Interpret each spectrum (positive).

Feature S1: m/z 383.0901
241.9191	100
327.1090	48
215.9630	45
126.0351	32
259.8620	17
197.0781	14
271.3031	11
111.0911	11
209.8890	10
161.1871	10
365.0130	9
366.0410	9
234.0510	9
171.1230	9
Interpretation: No formula scored well. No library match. Observed at 3514 s.

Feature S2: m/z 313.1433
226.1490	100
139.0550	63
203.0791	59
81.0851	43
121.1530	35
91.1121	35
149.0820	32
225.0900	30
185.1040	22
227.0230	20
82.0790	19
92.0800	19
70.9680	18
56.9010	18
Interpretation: No formula scored well. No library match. Observed at 3514 s.

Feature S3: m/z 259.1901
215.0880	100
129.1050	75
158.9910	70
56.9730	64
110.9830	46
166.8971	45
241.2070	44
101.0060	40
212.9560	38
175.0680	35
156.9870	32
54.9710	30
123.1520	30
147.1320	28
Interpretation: No formula scored well. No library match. Observed at 3517 s.

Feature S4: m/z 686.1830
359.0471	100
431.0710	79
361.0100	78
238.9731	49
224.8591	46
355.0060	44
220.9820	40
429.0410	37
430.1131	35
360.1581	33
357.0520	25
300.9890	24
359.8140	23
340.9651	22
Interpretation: Ranked ion formulas (unconfirmed): C27H38NNaO16P+ (score 0.13, explains 79%). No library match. Observed at 3518 s.

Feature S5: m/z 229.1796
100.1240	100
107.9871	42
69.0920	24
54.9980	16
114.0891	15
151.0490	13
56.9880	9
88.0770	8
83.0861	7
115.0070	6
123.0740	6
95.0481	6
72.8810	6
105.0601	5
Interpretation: Best ion formula, uncertain: C13H25O3+. Observed at 3518 s.

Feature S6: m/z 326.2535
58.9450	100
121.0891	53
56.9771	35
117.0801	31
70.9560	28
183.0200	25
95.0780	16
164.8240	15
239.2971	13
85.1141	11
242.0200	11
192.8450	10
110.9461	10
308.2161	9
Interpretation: No formula scored well. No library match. Observed at 3519 s.

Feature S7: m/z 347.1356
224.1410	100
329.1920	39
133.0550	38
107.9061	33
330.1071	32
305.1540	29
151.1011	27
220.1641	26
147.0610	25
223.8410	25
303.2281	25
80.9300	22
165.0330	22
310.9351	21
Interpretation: Losses from the precursor: NH3 to 330.1071. No formula scored well. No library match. Observed at 3519 s.

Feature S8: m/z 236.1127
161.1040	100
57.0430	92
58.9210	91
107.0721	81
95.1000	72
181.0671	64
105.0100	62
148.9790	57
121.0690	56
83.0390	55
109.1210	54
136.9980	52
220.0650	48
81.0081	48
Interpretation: Best ion formula, uncertain: C9H18NO6+. Some main peaks are unassigned, so the spectrum may be mixed. Observed at 3519 s.

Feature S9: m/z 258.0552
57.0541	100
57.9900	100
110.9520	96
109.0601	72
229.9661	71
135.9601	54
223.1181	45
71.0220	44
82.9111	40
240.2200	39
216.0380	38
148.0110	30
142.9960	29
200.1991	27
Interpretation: Best ion formula, uncertain: C12H13NNaO2S+. This ion alone may not settle the call. Some main peaks are unassigned, so the spectrum may be mixed. Observed at 3520 s.

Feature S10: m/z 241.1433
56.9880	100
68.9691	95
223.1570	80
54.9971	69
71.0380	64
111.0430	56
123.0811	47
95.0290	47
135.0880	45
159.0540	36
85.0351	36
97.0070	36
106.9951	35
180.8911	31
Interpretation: No formula scored well. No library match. Observed at 3520 s.

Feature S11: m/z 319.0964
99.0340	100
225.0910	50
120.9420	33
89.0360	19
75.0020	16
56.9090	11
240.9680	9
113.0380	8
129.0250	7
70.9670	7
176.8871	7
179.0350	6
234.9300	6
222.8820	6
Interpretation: Best ion formula, uncertain: C20H15O4+. Some main peaks are unassigned, so the spectrum may be mixed. Observed at 3521 s.

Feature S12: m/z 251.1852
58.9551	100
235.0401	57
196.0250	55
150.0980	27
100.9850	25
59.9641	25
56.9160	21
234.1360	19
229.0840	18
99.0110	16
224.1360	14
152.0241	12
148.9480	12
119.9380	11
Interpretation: No formula scored well. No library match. Observed at 3522 s.

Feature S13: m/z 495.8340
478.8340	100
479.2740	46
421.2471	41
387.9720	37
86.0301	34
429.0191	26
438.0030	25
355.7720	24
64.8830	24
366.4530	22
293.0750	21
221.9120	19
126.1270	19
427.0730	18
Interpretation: No formula scored well. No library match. Observed at 3524 s.

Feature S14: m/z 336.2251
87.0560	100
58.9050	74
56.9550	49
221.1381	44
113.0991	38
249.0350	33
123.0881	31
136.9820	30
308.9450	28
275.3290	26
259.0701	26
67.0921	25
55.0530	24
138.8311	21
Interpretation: Best ion formula, uncertain: C20H31O4+. The selected precursor is its M+1 isotope peak. Observed at 3524 s.

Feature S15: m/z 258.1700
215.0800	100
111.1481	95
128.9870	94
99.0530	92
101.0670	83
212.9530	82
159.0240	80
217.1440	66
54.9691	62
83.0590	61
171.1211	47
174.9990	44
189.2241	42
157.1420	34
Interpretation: No formula scored well. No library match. Observed at 3526 s.

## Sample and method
Organism: Homo sapiens
Acquired on: Orbitrap Eclipse
Preparation in this study: NIST SRM 1950 plasma lipid extract, capillary nanoLC, nanoelectrospray, Orbitrap Eclipse; data-dependent MS/MS acquired in Orbitrap or linear ion trap.
Material: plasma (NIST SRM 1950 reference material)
Method: MS/MS in quadrupole linear ion trap
Data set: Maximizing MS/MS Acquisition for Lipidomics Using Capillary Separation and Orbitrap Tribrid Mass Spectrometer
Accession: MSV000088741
